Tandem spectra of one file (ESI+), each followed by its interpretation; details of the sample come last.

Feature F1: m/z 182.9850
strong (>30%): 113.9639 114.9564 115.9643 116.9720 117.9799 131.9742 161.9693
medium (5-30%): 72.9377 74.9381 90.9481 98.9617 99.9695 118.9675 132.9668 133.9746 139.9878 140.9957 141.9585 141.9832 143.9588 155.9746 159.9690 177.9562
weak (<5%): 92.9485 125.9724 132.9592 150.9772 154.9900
Likely inorganic or metal-containing ion. Elutes at 8.2 min.

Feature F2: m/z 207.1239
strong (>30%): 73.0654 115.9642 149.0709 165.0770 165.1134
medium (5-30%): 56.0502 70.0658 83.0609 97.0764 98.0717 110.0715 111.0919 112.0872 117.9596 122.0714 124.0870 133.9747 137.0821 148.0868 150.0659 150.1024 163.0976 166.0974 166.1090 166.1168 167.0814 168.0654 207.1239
Ion formula probably C10H15N4O+. Elutes at 8.2 min.
Peaks: 207.1239 = C10H15N4O+ (precursor); 166.0974 = C8H12N3O+ loss of C2H3N; 165.1134 = C8H13N4+ loss of C2H2O; 165.0770 = C7H9N4O+ loss of C3H6; 163.0976 = C8H11N4+ loss of C2H4O; 150.1024 = C8H12N3+ loss of C2H3NO; 150.0659 = C7H8N3O+ loss of C3H7N; 149.0709 = C8H9N2O+ loss of C2H6N2; 148.0868 = C8H10N3+ loss of C2H5NO; 137.0821 = C6H9N4+ loss of C4H6O; 124.0870 = C6H10N3+ loss of C4H5NO; 122.0714 = C6H8N3+ loss of C4H7NO; 112.0872 = C5H10N3+ loss of C5H5NO; 111.0919 = C6H11N2+ loss of C4H4N2O; 110.0715 = C5H8N3+ loss of C5H7NO; 98.0717 = C4H8N3+; 97.0764 = C5H9N2+; 83.0609 = C4H7N2+; 73.0654 = C4H9O+; 70.0658 = C4H8N+; 56.0502 = C3H6N+

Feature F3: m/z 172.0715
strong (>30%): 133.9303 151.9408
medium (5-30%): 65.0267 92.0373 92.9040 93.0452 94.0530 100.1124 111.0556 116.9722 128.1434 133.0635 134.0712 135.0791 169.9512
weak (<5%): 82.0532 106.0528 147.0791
Ion formula C6H10N3O3+; adduct and structure open. This scan alone may not settle the call. Much of the strong signal is not assigned to this ion. Elutes at 8.2 min.

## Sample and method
Acquired on: Q Exactive
Sample: run type: blank
Dataset: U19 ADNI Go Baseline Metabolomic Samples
Tags: plasma
Repository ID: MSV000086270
